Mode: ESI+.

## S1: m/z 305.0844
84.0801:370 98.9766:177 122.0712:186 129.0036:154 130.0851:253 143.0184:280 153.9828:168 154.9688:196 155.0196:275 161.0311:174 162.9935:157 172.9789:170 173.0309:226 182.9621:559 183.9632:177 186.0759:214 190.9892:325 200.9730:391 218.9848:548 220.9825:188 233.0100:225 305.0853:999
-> Small ions: 84.0801 C5H10N+. Often a marker: 84.0801 (lysine or pipecolate immonium); isomers are possible. No formula scored well. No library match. tR 0.3 min.

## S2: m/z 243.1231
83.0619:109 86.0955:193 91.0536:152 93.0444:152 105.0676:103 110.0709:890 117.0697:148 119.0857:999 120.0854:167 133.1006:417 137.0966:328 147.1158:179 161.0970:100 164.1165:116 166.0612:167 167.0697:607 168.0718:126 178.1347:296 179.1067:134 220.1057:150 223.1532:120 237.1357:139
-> Mass differences fit CH2O2 + H2O to 179.1067. Small ions: 86.0955 C5H12N+, 83.0619 C4H7N2+. Often a marker: 86.0955 (leucine or isoleucine immonium); isomers are possible. No formula scored well. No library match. tR 3.3 min.

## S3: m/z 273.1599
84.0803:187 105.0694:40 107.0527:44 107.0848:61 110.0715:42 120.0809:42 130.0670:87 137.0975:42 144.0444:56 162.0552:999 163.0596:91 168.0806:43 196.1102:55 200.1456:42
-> C16H21N2O2+; most likely C16H20N2O2 as [M+H]+. No structure assigned. A better scan would help confirm this. Confidence 0.77. tR 3.6 min.
Peak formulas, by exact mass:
  84.0803 C5H10N+
  105.0694 C8H9+
  107.0848 C8H11+
  120.0809 C8H10N+
  144.0444 C9H6NO+
  162.0552 C9H8NO2+
  168.0806 C12H10N+
  196.1102 C14H14N+
Chance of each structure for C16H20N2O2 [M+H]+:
  18% CC(C)CC1NC(C(=O)O)Cc2c1[nH]c1ccccc21
  4% CCCCC1NC(C(=O)O)Cc2c1[nH]c1ccccc21
  3% CC(C)=CCc1[nH]c2ccccc2c1CC(N)C(=O)O
  75% other

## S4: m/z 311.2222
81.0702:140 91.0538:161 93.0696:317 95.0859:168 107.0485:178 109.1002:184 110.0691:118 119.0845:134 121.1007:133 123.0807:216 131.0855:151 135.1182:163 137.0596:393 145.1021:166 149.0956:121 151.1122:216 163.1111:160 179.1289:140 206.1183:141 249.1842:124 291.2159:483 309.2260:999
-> Tentative composition C18H31O4+. Confidence 0.68. tR 4.4 min.
Peak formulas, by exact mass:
  81.0702 C6H9+
  91.0538 C7H7+
  93.0696 C7H9+
  95.0859 C7H11+
  107.0485 C7H7O+
  109.1002 C8H13+
  119.0845 C9H11+
  121.1007 C9H13+
  123.0807 C8H11O+
  131.0855 C10H11+
  137.0596 C8H9O2+
  145.1021 C11H13+
  149.0956 C10H13O+
  151.1122 C10H15O+
  163.1111 C11H15O+
  179.1289 C8H19O4+
  249.1842 C16H25O2+

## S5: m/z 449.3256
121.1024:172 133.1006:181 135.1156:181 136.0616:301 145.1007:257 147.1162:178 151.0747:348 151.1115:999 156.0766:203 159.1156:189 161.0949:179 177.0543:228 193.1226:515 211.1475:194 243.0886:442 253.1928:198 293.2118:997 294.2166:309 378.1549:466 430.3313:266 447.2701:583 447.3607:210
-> Small ions: 121.1024 C9H13+. No formula scored well. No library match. tR 4.7 min.

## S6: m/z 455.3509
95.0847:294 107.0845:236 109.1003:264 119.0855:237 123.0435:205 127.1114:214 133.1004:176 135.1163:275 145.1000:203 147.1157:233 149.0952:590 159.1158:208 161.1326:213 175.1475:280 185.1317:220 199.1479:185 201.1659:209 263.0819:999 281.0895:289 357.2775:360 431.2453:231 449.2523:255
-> Tentative composition C30H47O3+. Confidence 0.80. tR 5.5 min.
Peak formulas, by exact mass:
  95.0847 C7H11+
  107.0845 C8H11+
  109.1003 C8H13+
  119.0855 C9H11+
  123.0435 C7H7O2+
  127.1114 C8H15O+
  133.1004 C10H13+
  135.1163 C10H15+
  145.1000 C11H13+
  147.1157 C11H15+
  149.0952 C10H13O+
  159.1158 C12H15+
  161.1326 C12H17+
  175.1475 C13H19+
  185.1317 C14H17+
  199.1479 C15H19+
  357.2775 C24H37O2+

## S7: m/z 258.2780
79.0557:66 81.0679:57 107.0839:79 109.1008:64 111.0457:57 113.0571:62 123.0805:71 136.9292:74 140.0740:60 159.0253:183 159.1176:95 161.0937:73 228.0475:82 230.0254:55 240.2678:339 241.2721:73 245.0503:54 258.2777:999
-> Tentative composition C16H36NO+. tR 6.3 min.

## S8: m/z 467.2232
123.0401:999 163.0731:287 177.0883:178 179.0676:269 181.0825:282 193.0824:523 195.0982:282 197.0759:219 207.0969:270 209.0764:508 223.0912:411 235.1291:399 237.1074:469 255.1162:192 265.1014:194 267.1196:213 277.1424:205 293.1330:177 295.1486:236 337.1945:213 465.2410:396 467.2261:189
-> Formula candidates: C22H36NaO9+ 0.12. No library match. tR 11.9 min.

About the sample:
Organism or sample type: Mus musculus
MS platform: maXis
Preparation in this study: Fecal samples extracted with methanol; C18 reversed-phase UHPLC, Bruker maXis Impact, positive polarity LC-MS/MS.
Material: feces
Method: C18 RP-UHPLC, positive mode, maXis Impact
Extract: methanol
Dataset: SEED Mouse Fecal
